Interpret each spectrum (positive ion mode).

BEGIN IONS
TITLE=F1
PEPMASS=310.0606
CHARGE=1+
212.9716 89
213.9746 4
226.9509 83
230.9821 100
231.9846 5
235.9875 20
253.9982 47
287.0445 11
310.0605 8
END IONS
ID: Likely inorganic or metal-containing ion. Confidence 0.80. RT 6.4 min.

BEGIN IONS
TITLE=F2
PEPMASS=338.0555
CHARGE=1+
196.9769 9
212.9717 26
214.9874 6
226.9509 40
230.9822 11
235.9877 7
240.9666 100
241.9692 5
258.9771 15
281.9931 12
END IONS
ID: Likely inorganic or metal-containing ion. Confidence 0.80. RT 6.4 min.

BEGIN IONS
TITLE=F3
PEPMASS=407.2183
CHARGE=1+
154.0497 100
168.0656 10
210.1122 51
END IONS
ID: By mass alone: 168.0656 C8H10NO3+, 154.0497 C7H8NO3+. Candidate ion formulas, none certain: C21H31N2O6+ (79% of fragment height). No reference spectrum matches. RT 6.4 min.

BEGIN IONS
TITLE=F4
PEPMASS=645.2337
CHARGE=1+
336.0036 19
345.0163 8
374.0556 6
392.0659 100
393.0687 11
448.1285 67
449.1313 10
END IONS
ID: Candidate ion formulas, none certain: C27H42N4O10PS+ (100% of fragment height). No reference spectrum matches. RT 6.5 min.

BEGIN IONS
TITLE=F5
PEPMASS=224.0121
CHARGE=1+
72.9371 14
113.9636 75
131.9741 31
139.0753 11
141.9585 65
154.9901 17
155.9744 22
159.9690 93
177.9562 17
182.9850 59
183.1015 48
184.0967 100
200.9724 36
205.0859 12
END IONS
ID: Reads as iron adduct ion (FeC7H10N3O2+). Confidence 0.90. RT 6.5 min.

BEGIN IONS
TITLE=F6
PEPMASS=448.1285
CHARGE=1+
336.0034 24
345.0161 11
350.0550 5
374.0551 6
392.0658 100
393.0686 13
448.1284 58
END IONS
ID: Likely metal adduct ion. Confidence 0.50. RT 6.5 min.

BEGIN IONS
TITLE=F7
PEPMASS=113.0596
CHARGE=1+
69.0335 65 C4H5O+ (loss of C2H4O)
69.0699 4 C5H9+ (loss of CO2)
70.0288 3
79.0542 6
96.0807 7
113.0596 100 C6H9O2+ (precursor)
END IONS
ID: [M+H-H2O]+ of C6H10O3; best candidate, uncertain: (Hydroxyethyl)methacrylate, C=C(C)C(=O)OCCO. Confidence 0.67. RT 6.5 min.
Structure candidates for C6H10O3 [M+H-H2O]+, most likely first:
- (Hydroxyethyl)methacrylate, C=C(C)C(=O)OCCO 67%
- other 33%

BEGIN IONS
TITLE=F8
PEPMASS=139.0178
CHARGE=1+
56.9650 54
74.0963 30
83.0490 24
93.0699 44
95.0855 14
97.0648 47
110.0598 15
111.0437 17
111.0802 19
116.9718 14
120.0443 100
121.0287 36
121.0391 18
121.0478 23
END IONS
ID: Reads as calcium adduct ion (CaC4H7N2O+). This scan alone may not settle the call. Confidence 0.77. RT 6.6 min.

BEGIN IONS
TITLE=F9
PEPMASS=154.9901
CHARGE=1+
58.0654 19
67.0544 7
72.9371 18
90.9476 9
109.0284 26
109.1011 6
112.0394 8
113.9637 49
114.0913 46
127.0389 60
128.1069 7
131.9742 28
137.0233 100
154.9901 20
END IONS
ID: Reads as iron adduct ion (FeC4H7N2O+). This scan alone may not settle the call. Confidence 0.91. RT 6.6 min.

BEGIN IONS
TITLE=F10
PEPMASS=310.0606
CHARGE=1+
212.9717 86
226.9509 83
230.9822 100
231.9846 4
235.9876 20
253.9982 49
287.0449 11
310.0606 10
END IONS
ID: Likely inorganic or metal-containing ion. Confidence 0.80. RT 6.6 min.

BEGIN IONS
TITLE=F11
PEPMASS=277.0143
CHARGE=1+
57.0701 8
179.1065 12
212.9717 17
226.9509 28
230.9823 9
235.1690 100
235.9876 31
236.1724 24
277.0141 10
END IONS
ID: Likely inorganic or metal-containing ion. This scan alone may not settle the call. Confidence 0.78. RT 6.6 min.

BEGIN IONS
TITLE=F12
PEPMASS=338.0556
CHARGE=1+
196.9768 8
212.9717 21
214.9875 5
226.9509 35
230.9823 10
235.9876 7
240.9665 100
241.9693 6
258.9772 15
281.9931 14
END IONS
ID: Likely inorganic or metal-containing ion. Confidence 0.80. RT 6.6 min.

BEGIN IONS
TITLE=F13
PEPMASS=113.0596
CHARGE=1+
69.0335 68 C4H5O+ (loss of C2H4O)
69.0699 4 C5H9+ (loss of CO2)
70.0287 3
79.0542 5
96.0807 7
113.0596 100 C6H9O2+ (precursor)
END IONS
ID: [M+H-H2O]+ of C6H10O3; best candidate, uncertain: (Hydroxyethyl)methacrylate, C=C(C)C(=O)OCCO. Confidence 0.67. RT 6.7 min.
Structure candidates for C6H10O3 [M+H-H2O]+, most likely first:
- (Hydroxyethyl)methacrylate, C=C(C)C(=O)OCCO 67%
- other 33%

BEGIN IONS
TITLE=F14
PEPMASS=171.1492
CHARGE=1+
55.0544 3 C4H7+
72.0444 33 C3H6NO+ (loss of C6H13N)
83.0855 11 C6H11+ (loss of C3H8N2O)
84.0444 6 C4H6NO+ (loss of C5H13N)
89.0709 64 C3H9N2O+ (loss of C6H10)
100.1120 7 C6H14N+ (loss of C3H5NO)
107.0853 3 C8H11+ (loss of CH8N2O)
109.1011 4 C8H13+ (loss of CH6N2O)
125.9609 3
130.0499 8
130.9663 5
148.9769 14
153.0907 5
171.1490 100 C9H19N2O+ (precursor)
END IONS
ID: [M+H]+ of C9H18N2O; best candidate, uncertain: 3-Cyclohexyl-1,1-dimethylurea, CN(C)C(=O)NC1CCCCC1. Confidence 0.59. RT 6.7 min.
Structure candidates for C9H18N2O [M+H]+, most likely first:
- 3-Cyclohexyl-1,1-dimethylurea, CN(C)C(=O)NC1CCCCC1 59%
- other 41%

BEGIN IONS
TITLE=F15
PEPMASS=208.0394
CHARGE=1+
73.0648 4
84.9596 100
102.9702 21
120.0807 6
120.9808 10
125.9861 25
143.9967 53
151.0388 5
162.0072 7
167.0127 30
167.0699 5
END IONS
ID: Reads as calcium adduct ion (CaC7H10N3O2+). This scan alone may not settle the call. Confidence 0.79. RT 6.7 min.

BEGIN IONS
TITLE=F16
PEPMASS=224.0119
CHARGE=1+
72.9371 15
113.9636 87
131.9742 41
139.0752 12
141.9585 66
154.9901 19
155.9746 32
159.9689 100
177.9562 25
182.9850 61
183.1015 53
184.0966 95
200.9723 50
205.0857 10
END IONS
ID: Reads as iron adduct ion (FeC7H10N3O2+). Confidence 0.90. RT 6.7 min.

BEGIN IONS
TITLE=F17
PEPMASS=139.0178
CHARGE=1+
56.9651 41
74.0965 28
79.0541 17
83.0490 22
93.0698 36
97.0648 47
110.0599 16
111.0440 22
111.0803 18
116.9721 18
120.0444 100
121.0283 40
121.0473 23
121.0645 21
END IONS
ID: Reads as calcium adduct ion (CaC4H7N2O+). This scan alone may not settle the call. Confidence 0.77. RT 6.8 min.

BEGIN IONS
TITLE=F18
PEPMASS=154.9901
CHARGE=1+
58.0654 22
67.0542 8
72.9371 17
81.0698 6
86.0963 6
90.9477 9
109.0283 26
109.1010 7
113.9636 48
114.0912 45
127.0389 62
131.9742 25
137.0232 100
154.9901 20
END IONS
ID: Reads as iron adduct ion (FeC4H7N2O+). This scan alone may not settle the call. Confidence 0.91. RT 6.8 min.

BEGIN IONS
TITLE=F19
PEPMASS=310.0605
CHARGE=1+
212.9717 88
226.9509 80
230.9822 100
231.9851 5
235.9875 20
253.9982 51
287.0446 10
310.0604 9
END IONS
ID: Likely inorganic or metal-containing ion. Confidence 0.80. RT 6.8 min.

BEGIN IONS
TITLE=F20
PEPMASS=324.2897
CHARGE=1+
62.0602 100 C2H8NO+
67.0543 7 C5H7+
69.0699 6 C5H9+
81.0698 15 C6H9+
83.0853 7 C6H11+
95.0854 14 C7H11+
109.1010 6 C8H13+
226.9505 4
240.9662 14
284.2941 6
307.2622 7 C20H35O2+ (loss of NH3)
324.2886 19 C20H38NO2+ (precursor)
END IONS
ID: Likely the lipid NAE 18:2 (C20H37NO2, [M+H]+). Confidence 0.85. RT 6.8 min.

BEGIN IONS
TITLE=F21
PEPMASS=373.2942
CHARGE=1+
55.0545 21 C4H7+
67.0544 23 C5H7+
69.0699 52 C5H9+
71.0855 45 C5H11+
81.0699 43 C6H9+
83.0854 67 C6H11+
95.0854 59 C7H11+
97.1012 71 C7H13+
99.0804 36 C6H11O+
109.1011 37 C8H13+
111.1167 33 C8H15+
123.1169 23 C9H15+
299.2575 52 C18H35O3+ (loss of C3H6O2)
355.2836 100 C21H39O4+ (loss of H2O)
END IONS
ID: Likely the lipid MG 18:1;O (C21H40O5, [M+H]+). Confidence 0.88. RT 6.8 min.

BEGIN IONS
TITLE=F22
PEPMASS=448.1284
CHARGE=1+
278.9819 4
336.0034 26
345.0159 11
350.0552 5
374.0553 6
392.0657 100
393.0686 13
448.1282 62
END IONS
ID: Likely metal adduct ion. Confidence 0.50. RT 6.8 min.

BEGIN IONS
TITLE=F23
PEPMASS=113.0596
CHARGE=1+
69.0335 63 C4H5O+ (loss of C2H4O)
69.0699 4 C5H9+ (loss of CO2)
70.0287 3
79.0542 5
96.0807 7
113.0596 100 C6H9O2+ (precursor)
END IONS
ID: [M+H-H2O]+ of C6H10O3; best candidate, uncertain: (Hydroxyethyl)methacrylate, C=C(C)C(=O)OCCO. Confidence 0.67. RT 6.8 min.
Structure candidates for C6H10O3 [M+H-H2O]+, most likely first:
- (Hydroxyethyl)methacrylate, C=C(C)C(=O)OCCO 67%
- other 33%

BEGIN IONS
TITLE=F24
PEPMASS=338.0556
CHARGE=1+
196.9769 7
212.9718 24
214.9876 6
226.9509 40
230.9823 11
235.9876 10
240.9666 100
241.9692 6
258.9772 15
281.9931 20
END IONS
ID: Likely inorganic or metal-containing ion. Confidence 0.80. RT 7.0 min.

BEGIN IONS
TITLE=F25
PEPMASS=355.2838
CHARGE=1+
57.0701 49 C4H9+
69.0699 34 C5H9+
71.0855 75 C5H11+
81.0699 83 C6H9+
83.0855 50 C6H11+
85.1011 47 C6H13+
95.0855 100 C7H11+
97.1012 43 C7H13+
109.1012 38 C8H13+
155.1429 71 C10H19O+
253.9982 99
272.0089 52
328.0713 79
355.2838 100 C21H39O4+ (precursor)
END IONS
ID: Composition C21H39O4+; not identified further. Confidence 0.99. RT 7.0 min.

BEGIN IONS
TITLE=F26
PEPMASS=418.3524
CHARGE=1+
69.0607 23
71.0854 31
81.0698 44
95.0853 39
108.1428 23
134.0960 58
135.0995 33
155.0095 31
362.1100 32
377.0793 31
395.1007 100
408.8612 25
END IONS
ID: Best ion formula, uncertain: C23H48NO5+. Some main peaks are unassigned, so the spectrum may be mixed. RT 7.0 min.

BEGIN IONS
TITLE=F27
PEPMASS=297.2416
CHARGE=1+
57.0702 33 C4H9+
67.0543 52 C5H7+
69.0698 31 C5H9+
71.0856 60 C5H11+
81.0699 55 C6H9+
83.0855 28 C6H11+
95.0855 96 C7H11+
97.1013 36 C7H13+
99.0806 45 C6H11O+
109.1012 49 C8H13+
121.1009 32 C9H13+
256.2628 100
261.2215 29 C18H29O+ (loss of 2 H2O)
279.2309 58 C18H31O2+ (loss of H2O)
END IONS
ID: Composition C18H33O3+; not identified further. Confidence 1.00. RT 7.0 min.

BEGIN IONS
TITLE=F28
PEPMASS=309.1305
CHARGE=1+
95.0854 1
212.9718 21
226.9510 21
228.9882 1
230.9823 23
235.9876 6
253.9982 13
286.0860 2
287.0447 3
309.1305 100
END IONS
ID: Best ion formula, uncertain: C14H22NaO6+. This scan alone may not settle the call. RT 7.0 min.

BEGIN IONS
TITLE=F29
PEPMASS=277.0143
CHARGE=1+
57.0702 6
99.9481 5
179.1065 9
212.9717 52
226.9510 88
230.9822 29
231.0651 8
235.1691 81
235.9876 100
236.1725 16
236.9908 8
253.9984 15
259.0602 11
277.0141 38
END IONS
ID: Likely inorganic or metal-containing ion. Confidence 0.80. RT 7.0 min.

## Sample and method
MS platform: Q Exactive
Run type: standard
Method: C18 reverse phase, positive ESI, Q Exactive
Extract: ethyl acetate
Project: Chemical and Genetic Fungal Diversity
